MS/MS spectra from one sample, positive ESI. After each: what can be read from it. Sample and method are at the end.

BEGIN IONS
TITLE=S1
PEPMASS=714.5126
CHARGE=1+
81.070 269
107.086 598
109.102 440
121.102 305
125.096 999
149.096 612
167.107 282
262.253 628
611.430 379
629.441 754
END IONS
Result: Ion formula C39H72NO10+; adduct and structure open. This scan alone may not settle the call. Confidence 0.95. Retention time: 842 s.
Peak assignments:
m/z 629.441 C38H61O7+ loss of CH11NO3
m/z 262.253 C18H32N+
m/z 167.107 C10H15O2+
m/z 149.096 C10H13O+
m/z 125.096 C8H13O+
m/z 121.102 C9H13+
m/z 109.102 C8H13+
m/z 107.086 C8H11+
m/z 81.070 C6H9+

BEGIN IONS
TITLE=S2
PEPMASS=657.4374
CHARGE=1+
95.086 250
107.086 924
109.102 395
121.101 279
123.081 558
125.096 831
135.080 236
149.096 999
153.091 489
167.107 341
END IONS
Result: [M+H]+ of C39H60O8; a weak lead is C=CC=CCCC1OC2CCC3(C)OC4C(O)CC5(C)OC(CCC=C(C)C(C)=CC=O)C(C)CC5OC4CC3OC2CCC1(C)O or something close to it. Confidence 0.50. Retention time: 925 s.
Ranked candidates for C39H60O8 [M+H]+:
C=CC=CCCC1OC2CCC3(C)OC4C(O)CC5(C)OC(CCC=C(C)C(C)=CC=O)C(C)CC5OC4CC3OC2CCC1(C)O 24%
C=CC=CCCC1CC(C)(O)CC2OC3CC4OC5CC(C)C(CCC=C(C)C(C)=CC=O)OC5(C)CC(O)C4OC3(C)CCC2O1 10%
other 66%
Peak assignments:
m/z 167.107 C10H15O2+
m/z 153.091 C9H13O2+
m/z 149.096 C10H13O+
m/z 135.080 C9H11O+
m/z 125.096 C8H13O+
m/z 123.081 C8H11O+
m/z 121.101 C9H13+
m/z 109.102 C8H13+
m/z 107.086 C8H11+
m/z 95.086 C7H11+

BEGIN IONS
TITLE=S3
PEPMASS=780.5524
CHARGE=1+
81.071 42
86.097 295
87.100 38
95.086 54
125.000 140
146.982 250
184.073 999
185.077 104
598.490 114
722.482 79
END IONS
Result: Tentatively the lipid PC 36:5 (C44H78NO8P, [M+H]+). Confidence 0.66. Retention time: 829 s.
Peak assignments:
m/z 184.073 C5H15NO4P+
m/z 125.000 C2H6O4P+
m/z 95.086 C7H11+
m/z 86.097 C5H12N+
m/z 81.071 C6H9+

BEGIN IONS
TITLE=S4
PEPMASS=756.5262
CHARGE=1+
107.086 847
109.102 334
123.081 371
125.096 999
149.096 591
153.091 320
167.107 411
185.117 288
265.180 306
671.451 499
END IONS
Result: C41H74NO11+; most likely C41H70O11 as [M+NH4]+. No structure assigned. Confidence 0.99. Retention time: 864 s.
Ranked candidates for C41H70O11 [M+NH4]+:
COC1CC(CC2CCC(C)C(C(C)C(=O)O)O2)OC2(OC(C)(C3CCC(C)(C4OC(C5OC(CO)(OC)C(C)CC5C)CC4C)O3)CC2C)C1C 8%
COCC1(O)OC(C2CC(C)C(C3(C)CCC(C4(C)CC(C)C5(OC(CC6CCC(C)C(C(C)C(=O)O)O6)CC(OC)C5C)O4)O3)O2)C(C)CC1C 4%
COC(=O)C(C)C1OC(CC2CC(OC)C(C)C3(O2)OC(C)(C2CCC(C)(C4OC(C5OC(O)(CO)C(C)CC5C)CC4C)O2)CC3C)CCC1C (in silico) 4%
COC1CC(CC(O)CCC(C)C=C(C)C(=O)O)OC2(OC(C)(C3CCC(C)(C4OC(C5OC(OC)(OC)C(C)CC5C)CC4C)O3)CC2C)C1C 4%
other 80%
Peak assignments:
m/z 671.451 C40H63O8+ loss of CH11NO3
m/z 265.180 C16H25O3+
m/z 185.117 C10H17O3+
m/z 167.107 C10H15O2+
m/z 153.091 C9H13O2+
m/z 149.096 C10H13O+
m/z 125.096 C8H13O+
m/z 123.081 C8H11O+
m/z 109.102 C8H13+
m/z 107.086 C8H11+

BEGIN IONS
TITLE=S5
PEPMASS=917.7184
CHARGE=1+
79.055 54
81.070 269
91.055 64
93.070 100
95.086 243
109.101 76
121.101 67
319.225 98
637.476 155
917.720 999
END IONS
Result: Ion formula probably C57H98NaO7+. Retention time: 902 s.
Peak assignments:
m/z 917.720 C57H98NaO7+ (precursor)
m/z 319.225 C18H32NaO3+
m/z 121.101 C9H13+
m/z 109.101 C8H13+
m/z 95.086 C7H11+
m/z 93.070 C7H9+
m/z 91.055 C7H7+
m/z 81.070 C6H9+
m/z 79.055 C6H7+

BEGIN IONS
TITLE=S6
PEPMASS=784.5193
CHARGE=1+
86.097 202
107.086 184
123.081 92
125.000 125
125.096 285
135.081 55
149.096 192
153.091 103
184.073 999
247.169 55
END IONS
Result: Fragments with one fitting formula: 149.096 C10H13O+, 135.081 C9H11O+, 125.096 C8H13O+, 123.081 C8H11O+, 107.086 C8H11+, 86.097 C5H12N+. No confident formula. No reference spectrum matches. Retention time: 804 s.

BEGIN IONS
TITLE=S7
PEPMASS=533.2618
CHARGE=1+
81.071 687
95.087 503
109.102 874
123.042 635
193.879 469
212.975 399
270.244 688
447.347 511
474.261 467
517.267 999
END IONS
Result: C29H38N2NaO6+; most likely C29H38N2O6 as [M+Na]+. No structure assigned. This ion alone may not settle the call. Confidence 0.92. Retention time: 803 s.
Peak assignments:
m/z 270.244 C16H32NO2+
m/z 123.042 C5H8NaO2+
m/z 109.102 C8H13+
m/z 95.087 C7H11+
m/z 81.071 C6H9+

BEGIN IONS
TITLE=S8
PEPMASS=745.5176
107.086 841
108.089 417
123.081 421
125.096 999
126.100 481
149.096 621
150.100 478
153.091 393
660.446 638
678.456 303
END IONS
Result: Fragments with one fitting formula: 153.091 C9H13O2+, 149.096 C10H13O+, 125.096 C8H13O+, 123.081 C8H11O+, 107.086 C8H11+. No confident formula. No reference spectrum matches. Retention time: 919 s.

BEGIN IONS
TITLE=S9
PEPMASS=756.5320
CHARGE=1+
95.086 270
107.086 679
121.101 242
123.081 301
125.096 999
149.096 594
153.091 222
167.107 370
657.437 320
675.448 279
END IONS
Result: Fragments with one fitting formula: 149.096 C10H13O+, 125.096 C8H13O+, 123.081 C8H11O+, 121.101 C9H13+, 107.086 C8H11+, 95.086 C7H11+. No confident formula. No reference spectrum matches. Retention time: 841 s.

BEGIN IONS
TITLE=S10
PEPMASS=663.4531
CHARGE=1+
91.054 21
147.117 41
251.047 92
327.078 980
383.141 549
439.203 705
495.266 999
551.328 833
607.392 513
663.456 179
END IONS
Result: Precursor loses C4H8 to 607.392. Ranked ion formulas (unconfirmed): C42H64O4P+ 0.71. The first would be C42H63O4P as [M+H]+. If C42H64O4P+: assigned ions: 607.392 C38H56O4P+, 551.328 C34H48O4P+, 495.266 C30H40O4P+, 439.203 C26H32O4P+, 383.141 C22H24O4P+, 327.078 C18H16O4P+, 251.047 C12H12O4P+, 147.117 C11H15+. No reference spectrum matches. Retention time: 837 s.

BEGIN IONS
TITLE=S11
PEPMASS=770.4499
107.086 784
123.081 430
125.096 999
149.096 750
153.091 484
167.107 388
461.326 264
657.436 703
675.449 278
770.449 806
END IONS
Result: Fragments with one fitting formula: 149.096 C10H13O+, 125.096 C8H13O+, 123.081 C8H11O+, 107.086 C8H11+. No confident formula. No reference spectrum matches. Retention time: 928 s.

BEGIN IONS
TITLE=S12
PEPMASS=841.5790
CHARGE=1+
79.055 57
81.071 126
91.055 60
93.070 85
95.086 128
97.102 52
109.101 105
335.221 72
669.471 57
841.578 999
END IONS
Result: Ion formula probably C48H82NaO10+. Confidence 0.56. Retention time: 878 s.
Peak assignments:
m/z 841.578 C48H82NaO10+ (precursor)
m/z 669.471 C39H66NaO7+
m/z 335.221 C18H32NaO4+
m/z 109.101 C8H13+
m/z 97.102 C7H13+
m/z 95.086 C7H11+
m/z 93.070 C7H9+
m/z 91.055 C7H7+
m/z 81.071 C6H9+
m/z 79.055 C6H7+

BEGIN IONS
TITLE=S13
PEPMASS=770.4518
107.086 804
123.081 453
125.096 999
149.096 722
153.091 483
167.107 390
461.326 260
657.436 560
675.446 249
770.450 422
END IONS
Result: Fragments with one fitting formula: 149.096 C10H13O+, 125.096 C8H13O+, 123.081 C8H11O+, 107.086 C8H11+. No confident formula. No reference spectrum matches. Retention time: 924 s.

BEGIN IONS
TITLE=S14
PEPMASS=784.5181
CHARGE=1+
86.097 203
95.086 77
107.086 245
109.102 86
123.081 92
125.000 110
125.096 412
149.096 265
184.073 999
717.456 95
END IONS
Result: Fragments with one fitting formula: 149.096 C10H13O+, 125.096 C8H13O+, 123.081 C8H11O+, 109.102 C8H13+, 107.086 C8H11+, 95.086 C7H11+, 86.097 C5H12N+. No confident formula. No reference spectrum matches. Retention time: 856 s.

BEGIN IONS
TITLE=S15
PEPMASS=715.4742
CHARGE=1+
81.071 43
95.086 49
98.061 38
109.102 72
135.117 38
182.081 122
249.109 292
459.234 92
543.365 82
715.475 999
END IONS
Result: Fragments with one fitting formula: 135.117 C10H15+, 109.102 C8H13+, 98.061 C5H8NO+, 95.086 C7H11+. No confident formula. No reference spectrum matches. Retention time: 914 s.

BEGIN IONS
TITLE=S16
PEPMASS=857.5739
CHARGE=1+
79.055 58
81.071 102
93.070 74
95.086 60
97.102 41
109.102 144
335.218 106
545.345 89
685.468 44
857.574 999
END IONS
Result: Fragments with one fitting formula: 109.102 C8H13+, 93.070 C7H9+, 81.071 C6H9+. No confident formula. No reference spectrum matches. Retention time: 851 s.

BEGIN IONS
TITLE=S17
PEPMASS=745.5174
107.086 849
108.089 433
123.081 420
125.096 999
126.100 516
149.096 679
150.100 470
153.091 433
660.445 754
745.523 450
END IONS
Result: Fragments with one fitting formula: 149.096 C10H13O+, 125.096 C8H13O+, 123.081 C8H11O+, 107.086 C8H11+. No confident formula. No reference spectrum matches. Retention time: 924 s.

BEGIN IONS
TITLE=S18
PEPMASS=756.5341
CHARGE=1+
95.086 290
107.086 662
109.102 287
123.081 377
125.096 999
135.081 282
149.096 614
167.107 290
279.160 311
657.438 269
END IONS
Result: Fragments with one fitting formula: 149.096 C10H13O+, 135.081 C9H11O+, 125.096 C8H13O+, 123.081 C8H11O+, 109.102 C8H13+, 107.086 C8H11+, 95.086 C7H11+. Ranked ion formulas (unconfirmed): C52H70NO3+ 0.22. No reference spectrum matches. Retention time: 842 s.

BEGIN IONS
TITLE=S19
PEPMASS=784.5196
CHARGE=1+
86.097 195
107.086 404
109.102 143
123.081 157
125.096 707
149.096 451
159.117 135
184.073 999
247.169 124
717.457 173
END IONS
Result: Fragments with one fitting formula: 159.117 C12H15+, 149.096 C10H13O+, 125.096 C8H13O+, 123.081 C8H11O+, 109.102 C8H13+, 107.086 C8H11+, 86.097 C5H12N+. No confident formula. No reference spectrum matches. Retention time: 858 s.

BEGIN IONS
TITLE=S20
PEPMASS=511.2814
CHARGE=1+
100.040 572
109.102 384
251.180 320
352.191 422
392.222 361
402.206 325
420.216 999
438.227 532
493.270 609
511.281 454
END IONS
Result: C29H39N2O6+; most likely C29H38N2O6 as [M+H]+. No structure assigned. Confidence 0.98. Retention time: 820 s.
Ranked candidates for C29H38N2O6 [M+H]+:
Maltophilin, CCC1CC2CC3C4CC=CC(=O)NCCC(O)C5NC(=O)C(=C(O)C=CC4CC(=O)C3C2C1C)C5=O 10%
other 90%
Peak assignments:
m/z 511.281 C29H39N2O6+ (precursor)
m/z 493.270 C29H37N2O5+ loss of H2O
m/z 438.227 C26H32NO5+ loss of C3H7NO
m/z 402.206 C23H30O6+•
m/z 392.222 C25H30NO3+
m/z 352.191 C22H26NO3+
m/z 251.180 C19H23+
m/z 109.102 C8H13+
m/z 100.040 C4H6NO2+

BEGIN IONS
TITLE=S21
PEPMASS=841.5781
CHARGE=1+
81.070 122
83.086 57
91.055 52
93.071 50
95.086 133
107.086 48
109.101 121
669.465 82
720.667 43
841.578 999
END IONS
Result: Fragments with one fitting formula: 109.101 C8H13+, 107.086 C8H11+, 95.086 C7H11+, 93.071 C7H9+, 91.055 C7H7+, 81.070 C6H9+. Often a marker: 91.055 (benzyl or tropylium); isomers are possible. No confident formula. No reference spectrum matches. Retention time: 903 s.

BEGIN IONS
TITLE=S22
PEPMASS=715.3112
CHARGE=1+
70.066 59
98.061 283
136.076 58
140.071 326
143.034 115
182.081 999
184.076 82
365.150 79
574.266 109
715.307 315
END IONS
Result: Fragments with one fitting formula: 143.034 C6H7O4+, 140.071 C7H10NO2+, 136.076 C8H10NO+, 98.061 C5H8NO+, 70.066 C4H8N+. No confident formula. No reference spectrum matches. Retention time: 905 s.

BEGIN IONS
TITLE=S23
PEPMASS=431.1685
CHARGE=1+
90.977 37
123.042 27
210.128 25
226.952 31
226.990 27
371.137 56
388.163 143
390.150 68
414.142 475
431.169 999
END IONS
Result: Precursor loses NH3 to 414.142, HNCO to 388.163. Ranked ion formulas (unconfirmed): C22H24N4NaO4+ 0.31. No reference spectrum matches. Retention time: 824 s.

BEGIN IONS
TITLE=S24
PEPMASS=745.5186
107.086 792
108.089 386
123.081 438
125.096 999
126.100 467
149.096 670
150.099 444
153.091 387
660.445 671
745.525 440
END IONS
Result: Ion formula probably C39H73N2O11+. This ion alone may not settle the call. Confidence 0.67. Retention time: 923 s.
Peak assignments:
m/z 745.525 C39H73N2O11+ (precursor)
m/z 660.445 C35H64O11+•
m/z 153.091 C9H13O2+
m/z 149.096 C10H13O+
m/z 125.096 C8H13O+
m/z 123.081 C8H11O+
m/z 107.086 C8H11+

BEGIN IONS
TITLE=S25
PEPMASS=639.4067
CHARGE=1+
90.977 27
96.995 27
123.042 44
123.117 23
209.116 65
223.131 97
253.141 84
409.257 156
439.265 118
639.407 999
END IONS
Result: Fragments with one fitting formula: 123.117 C9H15+. No confident formula. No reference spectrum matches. Retention time: 833 s.

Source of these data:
Species: Streptomyces clavuligerus
Study design: Streptomyces clavuligerus wild type and strains overexpressing frr, rpsL or rpsL variants (K88E, L90K, R94G) were grown on solid media and extracted with methanol or ethyl acetate. Untargeted LC-MS/MS and molecular networking were used to find specialized metabolites, including ones from silent gene clusters.
Run details: strain: ATCC 27064
Data set: Streptomyces clavuligerus Lab
MassIVE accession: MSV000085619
